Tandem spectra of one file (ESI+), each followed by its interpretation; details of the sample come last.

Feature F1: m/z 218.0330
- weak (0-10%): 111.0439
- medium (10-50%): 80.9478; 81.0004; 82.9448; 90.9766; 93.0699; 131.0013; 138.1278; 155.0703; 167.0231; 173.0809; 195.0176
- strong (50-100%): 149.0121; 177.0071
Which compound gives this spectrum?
Likely metal adduct ion. (p = 0.84). It comes off at 33 s.

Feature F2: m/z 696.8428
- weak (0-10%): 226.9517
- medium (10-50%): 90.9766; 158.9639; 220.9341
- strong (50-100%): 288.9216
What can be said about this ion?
Likely inorganic or metal-containing ion. (p = 0.80). It comes off at 34 s.

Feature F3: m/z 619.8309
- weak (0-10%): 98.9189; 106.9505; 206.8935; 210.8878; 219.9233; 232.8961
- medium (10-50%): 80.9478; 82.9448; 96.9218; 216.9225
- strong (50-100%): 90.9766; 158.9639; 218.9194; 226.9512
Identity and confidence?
Likely inorganic or metal-containing ion. (p = 0.65). It comes off at 35 s.

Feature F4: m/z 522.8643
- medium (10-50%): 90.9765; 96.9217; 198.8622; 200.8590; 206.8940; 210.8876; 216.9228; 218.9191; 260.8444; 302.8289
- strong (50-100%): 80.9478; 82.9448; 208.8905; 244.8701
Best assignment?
Likely inorganic or metal-containing ion. (p = 0.65). It comes off at 35 s.

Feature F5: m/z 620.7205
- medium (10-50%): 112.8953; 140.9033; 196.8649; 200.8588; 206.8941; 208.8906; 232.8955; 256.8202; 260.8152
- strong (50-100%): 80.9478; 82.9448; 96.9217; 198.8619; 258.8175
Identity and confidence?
Likely inorganic or metal-containing ion. (p = 0.65). It comes off at 36 s.

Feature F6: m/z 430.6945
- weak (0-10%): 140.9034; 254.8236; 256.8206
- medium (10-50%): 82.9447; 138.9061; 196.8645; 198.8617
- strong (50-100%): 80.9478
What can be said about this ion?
Likely inorganic or metal-containing ion. (p = 0.80). It comes off at 37 s.

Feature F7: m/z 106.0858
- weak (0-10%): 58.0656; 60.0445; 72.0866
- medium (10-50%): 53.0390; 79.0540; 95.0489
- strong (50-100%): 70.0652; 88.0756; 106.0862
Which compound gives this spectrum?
Likely Diethanolamine, OCCNCCO (C4H11NO2, [M+H]+). Likely class: Organonitrogen compounds. (p = 0.84). It comes off at 39 s.
Candidates for C4H11NO2 [M+H]+, with the chance of each: Diethanolamine, OCCNCCO: 0.84; none of these: 0.16
Peak assignments: 53.0390 C4H5+ (loss of 2 H2O + NH3); 60.0445 C2H6NO+ (loss of C2H6O); 70.0652 C4H8N+ (loss of 2 H2O); 88.0756 C4H10NO+ (loss of H2O); 106.0862 precursor

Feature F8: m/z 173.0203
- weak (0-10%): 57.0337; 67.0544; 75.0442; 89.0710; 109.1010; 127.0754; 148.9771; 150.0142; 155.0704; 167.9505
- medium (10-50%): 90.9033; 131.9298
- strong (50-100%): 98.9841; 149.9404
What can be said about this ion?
C3H10O6P+; most likely C3H9O6P as [M+H]+. No structure assigned. It comes off at 39 s.

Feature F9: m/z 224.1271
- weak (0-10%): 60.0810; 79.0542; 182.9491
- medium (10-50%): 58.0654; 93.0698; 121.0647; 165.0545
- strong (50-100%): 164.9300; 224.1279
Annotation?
Composition C12H18NO3+; not identified further. A better scan would help confirm this. (p = 0.96). It comes off at 39 s.
Peak assignments: 58.0654 C3H8N+ (loss of C9H10O3); 60.0810 C3H10N+ (loss of C9H8O3); 79.0542 C6H7+ (loss of C6H11NO3); 93.0698 C7H9+ (loss of C5H9NO3); 121.0647 C8H9O+ (loss of C4H9NO2); 165.0545 C9H9O3+ (loss of C3H9N); 224.1279 precursor

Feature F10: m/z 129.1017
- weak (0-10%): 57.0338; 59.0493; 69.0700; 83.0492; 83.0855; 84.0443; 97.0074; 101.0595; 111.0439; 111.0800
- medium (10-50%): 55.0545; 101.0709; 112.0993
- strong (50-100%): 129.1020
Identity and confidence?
C6H13N2O+; most likely C6H12N2O as [M+H]+. No structure assigned. (p = 0.72). It comes off at 39 s.
Peak assignments: 55.0545 C4H7+ (loss of C2H6N2O); 57.0338 C3H5O+ (loss of C3H8N2); 59.0493 C3H7O+ (loss of C3H6N2); 69.0700 C5H9+ (loss of CH4N2O); 83.0492 C5H7O+ (loss of CH6N2); 84.0443 C4H6NO+ (loss of C2H7N); 101.0709 C4H9N2O+ (loss of C2H4); 129.1020 precursor

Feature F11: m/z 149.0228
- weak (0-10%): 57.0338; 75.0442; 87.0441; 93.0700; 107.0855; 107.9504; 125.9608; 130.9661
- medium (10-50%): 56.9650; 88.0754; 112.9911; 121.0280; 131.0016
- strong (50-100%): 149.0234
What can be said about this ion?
Ion formula probably C8H5O3+. It comes off at 40 s.

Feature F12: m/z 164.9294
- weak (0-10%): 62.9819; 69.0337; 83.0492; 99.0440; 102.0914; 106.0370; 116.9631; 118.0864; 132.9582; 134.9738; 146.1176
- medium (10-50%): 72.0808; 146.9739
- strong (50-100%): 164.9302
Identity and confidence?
Unknown. It comes off at 40 s.

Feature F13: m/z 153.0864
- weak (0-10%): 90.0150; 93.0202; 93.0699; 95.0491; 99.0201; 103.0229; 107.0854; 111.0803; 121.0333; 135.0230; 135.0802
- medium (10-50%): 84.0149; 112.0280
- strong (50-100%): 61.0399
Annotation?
Not annotated. It comes off at 41 s.

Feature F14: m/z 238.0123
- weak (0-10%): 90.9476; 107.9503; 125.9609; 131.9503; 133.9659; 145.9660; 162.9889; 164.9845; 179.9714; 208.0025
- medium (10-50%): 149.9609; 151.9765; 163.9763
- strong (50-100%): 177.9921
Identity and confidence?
Likely inorganic or metal-containing ion. (p = 0.80). It comes off at 41 s.

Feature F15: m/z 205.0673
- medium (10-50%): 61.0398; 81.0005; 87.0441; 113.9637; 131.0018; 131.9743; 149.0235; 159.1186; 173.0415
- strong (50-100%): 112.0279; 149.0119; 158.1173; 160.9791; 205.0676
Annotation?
Composition C6H14NaO6+; not identified further. This ion alone may not settle the call. It comes off at 41 s.

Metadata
Source given for the study: Mammalia
MS platform: Q Exactive
Method: LC-MS/MS, Q Exactive, DDA
Data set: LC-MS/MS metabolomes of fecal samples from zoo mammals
Tags: Feces
